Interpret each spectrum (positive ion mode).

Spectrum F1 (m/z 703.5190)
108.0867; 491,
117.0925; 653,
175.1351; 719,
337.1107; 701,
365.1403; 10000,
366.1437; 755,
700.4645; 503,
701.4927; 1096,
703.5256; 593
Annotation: Ranked ion formulas (unconfirmed): C42H71O8+ (84% of fragment height). It comes off at 521 s.

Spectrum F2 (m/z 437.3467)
121.1025; 647 = C9H13+,
123.1186; 384 = C9H15+,
135.1155; 466 = C10H15+,
149.0974; 850 = C10H13O+,
175.1494; 324 = C13H19+,
189.1658; 540 = C14H21+,
191.1817; 425 = C14H23+,
235.1707; 458 = C15H23O2+,
287.2398; 1146 = C20H31O+,
437.3460; 10000 = precursor
Annotation: Composition C30H45O2+; not identified further. Class: Prenol lipids. This scan alone may not settle the call. Confidence 0.97. It comes off at 533 s.
Structure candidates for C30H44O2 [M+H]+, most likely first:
CC1CCC2(C)CCC3(C)C(=CC(=O)C4C5(C)C=CC(=O)C(C)(C)C5CCC43C)C2C1C (in silico) (0.05)
CC1(C)CCC2(C)CCC3(C)C(=CC(=O)C4C5(C)C=CC(=O)C(C)(C)C5CCC43C)C2C1 (in silico) (0.05)
something else (0.90)

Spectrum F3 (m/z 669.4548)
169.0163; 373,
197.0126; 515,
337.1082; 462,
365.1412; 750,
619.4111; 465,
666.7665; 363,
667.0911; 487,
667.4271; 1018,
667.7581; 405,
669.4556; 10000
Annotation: Tentative composition C35H67NaO8P+. This ion alone may not settle the call. It comes off at 535 s.

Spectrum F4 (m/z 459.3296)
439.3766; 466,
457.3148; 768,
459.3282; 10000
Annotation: Tentative composition C30H44NaO2+. This ion alone may not settle the call. It comes off at 537 s.

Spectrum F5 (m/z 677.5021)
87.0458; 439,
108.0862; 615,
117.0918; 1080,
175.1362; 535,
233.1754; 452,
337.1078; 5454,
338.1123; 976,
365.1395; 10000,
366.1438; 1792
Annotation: Tentative composition C37H70N2NaO7+. This scan alone may not settle the call. It comes off at 538 s.

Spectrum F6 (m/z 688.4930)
117.0924; 8926 = C6H13O2+,
175.1344; 5981 = C9H19O3+,
313.1988; 3428,
331.2137; 4866 = C17H31O6+,
389.2549; 9702 = C20H37O7+,
447.2963; 10000 = C23H43O8+,
505.3413; 8628 = C26H49O9+,
563.3851; 6367 = C29H55O10+,
621.4251; 5903,
679.4713; 4827
Annotation: Tentative composition C37H70NO10+. This ion alone may not settle the call. Confidence 0.56. It comes off at 539 s.

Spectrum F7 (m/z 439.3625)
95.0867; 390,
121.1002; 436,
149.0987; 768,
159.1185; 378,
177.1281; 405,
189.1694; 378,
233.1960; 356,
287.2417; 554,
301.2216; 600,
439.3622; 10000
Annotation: Composition C30H47O2+; not identified further. This scan alone may not settle the call. It comes off at 545 s.

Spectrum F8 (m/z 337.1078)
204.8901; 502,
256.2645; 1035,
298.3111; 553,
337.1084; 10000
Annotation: Tentative composition C20H17O5+. It comes off at 549 s.

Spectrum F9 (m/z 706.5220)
87.0448; 1462 = C4H7O2+,
99.0816; 1526 = C6H11O+,
108.0870; 2520,
115.0771; 1947 = C6H11O2+,
117.0919; 3923 = C6H13O2+,
157.1239; 2170 = C9H17O2+,
175.1342; 3198 = C9H19O3+,
233.1766; 1197,
365.1389; 10000,
366.1448; 1350
Annotation: Tentative composition C41H73NO6P+. This ion alone may not settle the call. Confidence 0.58. It comes off at 550 s.

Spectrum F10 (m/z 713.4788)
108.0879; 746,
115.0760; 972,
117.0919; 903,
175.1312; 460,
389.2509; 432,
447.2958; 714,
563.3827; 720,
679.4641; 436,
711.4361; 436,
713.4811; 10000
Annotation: No confident match or formula. It comes off at 560 s.

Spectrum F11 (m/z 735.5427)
87.0451; 4302 = C4H7O2+,
99.0811; 2983 = C6H11O+,
108.0865; 8940,
115.0762; 5605 = C6H11O2+,
117.0920; 10000 = C6H13O2+,
137.1092; 3826,
157.1244; 5864 = C9H17O2+,
175.1349; 9727,
233.1772; 4314,
367.2728; 2018
Annotation: Tentative composition C42H76N2O6P+. This scan alone may not settle the call. Confidence 0.76. It comes off at 563 s.

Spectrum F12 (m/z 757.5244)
117.0917; 140 = C6H13O2+,
389.2552; 128,
447.2988; 143,
505.3436; 141,
563.3800; 146,
621.4244; 94,
679.4747; 106 = C36H69N2NaO6P+ (loss of C6H6),
737.5169; 79,
755.4601; 88,
757.5247; 10000 = precursor
Annotation: Tentative composition C42H75N2NaO6P+. This ion alone may not settle the call. Confidence 0.87. It comes off at 563 s.

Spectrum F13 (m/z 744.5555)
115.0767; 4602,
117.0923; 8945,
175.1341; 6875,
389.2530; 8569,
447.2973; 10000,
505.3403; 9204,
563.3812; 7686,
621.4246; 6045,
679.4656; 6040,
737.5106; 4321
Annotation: Tentative composition C41H79NO8P+. This scan alone may not settle the call. It comes off at 565 s.

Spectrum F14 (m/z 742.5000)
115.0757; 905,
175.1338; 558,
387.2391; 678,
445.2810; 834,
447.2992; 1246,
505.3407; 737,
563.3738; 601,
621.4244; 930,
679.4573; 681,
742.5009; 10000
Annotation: Ranked ion formulas (unconfirmed): C40H73NO9P+ (91% of fragment height). It comes off at 570 s.

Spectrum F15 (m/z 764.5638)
87.0456; 2673 = C4H7O2+,
99.0816; 3792 = C6H11O+,
108.0871; 7271,
115.0772; 3933 = C6H11O2+,
117.0915; 10000 = C6H13O2+,
137.1078; 4014,
157.1237; 6147 = C9H17O2+,
166.1281; 1823,
175.1342; 8315 = C9H19O3+,
233.1762; 3723 = C12H25O4+
Annotation: A weak lead: PC O-36:6, C44H78NO7P, [M+H]+. This scan alone may not settle the call. Confidence 0.61. It comes off at 574 s.

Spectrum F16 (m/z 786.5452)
117.0919; 115 = C6H13O2+,
175.1347; 151 = C9H19O3+,
186.1256; 127 = C11H17NNa+,
389.2516; 166,
447.2977; 117 = C25H45NaO3P+,
505.3417; 185,
563.3813; 206,
621.4233; 113,
679.4654; 119,
786.5460; 10000 = precursor
Annotation: Probably PC O-36:6, C44H78NO7P, as [M+Na]+. This ion alone may not settle the call. Confidence 0.73. It comes off at 574 s.

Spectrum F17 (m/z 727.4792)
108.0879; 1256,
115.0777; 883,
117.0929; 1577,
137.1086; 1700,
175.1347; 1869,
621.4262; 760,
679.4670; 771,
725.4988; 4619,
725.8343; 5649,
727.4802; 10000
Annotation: Small ions: 137.1086 C8H13N2+, 117.0929 C6H13O2+. It comes off at 578 s.

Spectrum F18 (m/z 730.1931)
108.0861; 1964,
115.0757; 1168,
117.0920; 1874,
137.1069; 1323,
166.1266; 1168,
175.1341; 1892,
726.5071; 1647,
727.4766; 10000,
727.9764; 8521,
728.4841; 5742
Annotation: No confident match or formula. It comes off at 578 s.

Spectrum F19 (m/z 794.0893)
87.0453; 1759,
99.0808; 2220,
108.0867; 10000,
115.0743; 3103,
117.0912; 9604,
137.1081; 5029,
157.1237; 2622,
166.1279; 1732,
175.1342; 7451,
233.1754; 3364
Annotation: Small ions: 137.1081 C8H13N2+, 87.0453 C4H7O2+. It comes off at 584 s.

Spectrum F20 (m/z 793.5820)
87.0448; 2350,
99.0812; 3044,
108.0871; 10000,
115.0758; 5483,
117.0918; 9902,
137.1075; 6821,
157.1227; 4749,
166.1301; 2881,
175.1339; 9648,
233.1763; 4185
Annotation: Small ions: 87.0448 C4H7O2+. It comes off at 586 s.

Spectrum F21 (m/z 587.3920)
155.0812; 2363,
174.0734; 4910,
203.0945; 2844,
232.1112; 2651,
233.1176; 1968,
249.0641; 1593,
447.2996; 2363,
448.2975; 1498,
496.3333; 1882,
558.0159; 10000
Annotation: Neutral losses: C3H9NO2 to 496.3333. It comes off at 616 s.

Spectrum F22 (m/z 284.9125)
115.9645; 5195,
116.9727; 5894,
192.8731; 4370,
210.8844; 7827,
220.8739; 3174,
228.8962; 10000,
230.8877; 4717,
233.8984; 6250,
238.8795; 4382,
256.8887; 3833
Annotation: Reads as inorganic or metal-containing ion. Confidence 0.80. It comes off at 616 s.

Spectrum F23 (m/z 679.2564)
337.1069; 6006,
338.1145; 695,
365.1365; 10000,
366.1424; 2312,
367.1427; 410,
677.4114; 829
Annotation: Ranked ion formulas (unconfirmed): C33H43O15+ (81% of fragment height); C31H44NaO15+ (81% of fragment height). It comes off at 619 s.

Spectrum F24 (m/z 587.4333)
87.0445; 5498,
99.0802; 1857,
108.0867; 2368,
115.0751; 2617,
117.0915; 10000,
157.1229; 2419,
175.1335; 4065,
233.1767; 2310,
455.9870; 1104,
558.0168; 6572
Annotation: Small ions: 87.0445 C4H7O2+. It comes off at 623 s.

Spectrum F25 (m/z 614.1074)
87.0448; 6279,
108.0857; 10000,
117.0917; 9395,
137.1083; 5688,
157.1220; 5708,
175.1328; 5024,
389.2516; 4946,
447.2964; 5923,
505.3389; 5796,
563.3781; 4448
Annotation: Small ions: 137.1083 C8H13N2+, 87.0448 C4H7O2+. It comes off at 639 s.

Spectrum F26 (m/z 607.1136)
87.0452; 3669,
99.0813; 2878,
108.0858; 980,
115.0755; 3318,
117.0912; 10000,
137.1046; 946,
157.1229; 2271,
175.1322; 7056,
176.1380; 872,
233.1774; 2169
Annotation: Small ions: 87.0452 C4H7O2+. It comes off at 640 s.

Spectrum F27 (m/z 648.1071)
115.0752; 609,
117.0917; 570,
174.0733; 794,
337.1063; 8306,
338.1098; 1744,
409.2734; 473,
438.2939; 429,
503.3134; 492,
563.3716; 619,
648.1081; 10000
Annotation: Ranked ion formulas (unconfirmed): C23H31NNaO15S2+ (68% of fragment height). It comes off at 645 s.

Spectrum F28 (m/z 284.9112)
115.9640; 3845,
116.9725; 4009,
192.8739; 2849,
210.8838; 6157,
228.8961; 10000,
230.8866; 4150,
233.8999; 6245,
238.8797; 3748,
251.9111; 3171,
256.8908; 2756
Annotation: Reads as inorganic or metal-containing ion. Confidence 0.80. It comes off at 648 s.

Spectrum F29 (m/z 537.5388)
281.2955; 1357 = C18H37N2+,
282.2808; 10000 = C18H36NO+,
283.2846; 2026,
299.3083; 2307 = C18H39N2O+,
318.7913; 776,
336.8033; 1371,
354.8105; 711,
381.8014; 1610,
426.8006; 1238,
535.3266; 957
Annotation: Tentatively N-[2-(hexadecanoylamino)ethyl]hexadecanamide, CCCCCCCCCCCCCCCC(=O)NCCNC(=O)CCCCCCCCCCCCCCC or a related isomer (C34H68N2O2, [M+H]+). Class: Fatty Acyls. Confidence 0.66. It comes off at 677 s.
Structure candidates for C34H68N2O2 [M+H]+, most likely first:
N-[2-(hexadecanoylamino)ethyl]hexadecanamide, CCCCCCCCCCCCCCCC(=O)NCCNC(=O)CCCCCCCCCCCCCCC (0.66)
something else (0.34)

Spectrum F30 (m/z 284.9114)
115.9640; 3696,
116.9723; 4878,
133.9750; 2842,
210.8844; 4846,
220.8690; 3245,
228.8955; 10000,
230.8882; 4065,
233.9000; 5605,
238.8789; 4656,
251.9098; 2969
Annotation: Reads as inorganic or metal-containing ion. Confidence 0.80. It comes off at 679 s.

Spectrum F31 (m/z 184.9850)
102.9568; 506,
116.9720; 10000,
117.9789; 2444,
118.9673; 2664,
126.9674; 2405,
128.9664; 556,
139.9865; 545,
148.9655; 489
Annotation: Reads as inorganic or metal-containing ion. Confidence 0.80. It comes off at 697 s.

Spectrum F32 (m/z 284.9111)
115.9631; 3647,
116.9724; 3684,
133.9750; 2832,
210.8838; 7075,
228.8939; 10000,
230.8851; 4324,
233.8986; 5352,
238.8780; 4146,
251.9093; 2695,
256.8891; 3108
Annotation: Reads as inorganic or metal-containing ion. Confidence 0.80. It comes off at 713 s.

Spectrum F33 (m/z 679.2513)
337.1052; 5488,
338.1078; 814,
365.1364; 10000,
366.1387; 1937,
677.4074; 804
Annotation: Ranked ion formulas (unconfirmed): C40H39O10+ (90% of fragment height). It comes off at 715 s.

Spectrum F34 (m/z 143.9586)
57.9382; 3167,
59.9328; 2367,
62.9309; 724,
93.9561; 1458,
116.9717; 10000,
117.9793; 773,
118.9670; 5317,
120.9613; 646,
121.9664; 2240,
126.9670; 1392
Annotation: Reads as inorganic or metal-containing ion. Confidence 0.80. It comes off at 733 s.

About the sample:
Sample origin: Homo sapiens
Mass spectrometer: maXis
Preparation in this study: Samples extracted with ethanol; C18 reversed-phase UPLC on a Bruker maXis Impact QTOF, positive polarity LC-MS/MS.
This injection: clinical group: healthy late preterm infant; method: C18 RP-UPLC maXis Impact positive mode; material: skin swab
